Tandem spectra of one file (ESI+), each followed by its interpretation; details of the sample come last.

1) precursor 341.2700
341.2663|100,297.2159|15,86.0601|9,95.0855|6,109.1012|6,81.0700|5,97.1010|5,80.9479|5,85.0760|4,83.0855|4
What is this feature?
Small ions: 109.1012 C8H13+, 97.1010 C7H13+, 95.0855 C7H11+, 86.0601 C4H8NO+, 85.0760 C4H9N2+, 83.0855 C6H11+, 81.0700 C6H9+. Retention time: 5.5 min.

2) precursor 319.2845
89.0598|100,184.8888|44,57.0704|44 <C4H9+>,71.0858|37 <C5H11+>,151.0964|32 <C6H15O4+>,85.1013|26 <C6H13+>,133.0859|17,95.0854|10 <C7H11+>,81.0699|8 <C6H9+>,80.9482|6
Identity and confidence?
Likely Triethylene Glycol Monododecyl Ether, CCCCCCCCCCCCOCCOCCOCCO or a close isomer (C18H38O4, [M+H]+). Class: Organooxygen compounds. Retention time: 5.5 min.
Structure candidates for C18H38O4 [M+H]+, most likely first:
Triethylene Glycol Monododecyl Ether, CCCCCCCCCCCCOCCOCCOCCO (74%)
something else (26%)

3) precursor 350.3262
151.0965|100 <C6H15O4+>,89.0597|78,57.0703|39 <C4H9+>,71.0858|38 <C5H11+>,85.1013|26 <C6H13+>,133.0859|16,152.0998|7,333.3008|6 <C19H41O4+>,107.0702|6 <C4H11O3+>
What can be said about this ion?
[M+NH4]+ of C19H40O4; a weak lead is 2-[2-(2-tridecoxyethoxy)ethoxy]ethanol, CCCCCCCCCCCCCOCCOCCOCCO or something close to it. Class: Organooxygen compounds. Retention time: 5.5 min.
Structure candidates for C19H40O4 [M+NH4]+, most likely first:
2-[2-(2-tridecoxyethoxy)ethoxy]ethanol, CCCCCCCCCCCCCOCCOCCOCCO (59%)
2-[2-[2-(11-methyldodecoxy)ethoxy]ethoxy]ethanol, CC(C)CCCCCCCCCCOCCOCCOCCO (7%)
something else (34%)

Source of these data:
Organism: Mus musculus
Mass spectrometer: Q Exactive
Preparation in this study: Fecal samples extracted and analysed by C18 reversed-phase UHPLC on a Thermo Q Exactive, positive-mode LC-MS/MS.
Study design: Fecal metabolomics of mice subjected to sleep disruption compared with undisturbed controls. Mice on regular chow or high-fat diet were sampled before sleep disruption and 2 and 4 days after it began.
Strain: C57BL/6N
Method: C18 RP UHPLC, Q Exactive, positive mode
Medium: high-fat diet
Treatment: sleep disruption
Material: feces
Time: before sleep disruption
Latitude and longitude as deposited: 42.06 N, 87.67 W
Study: ONR MouseStudy
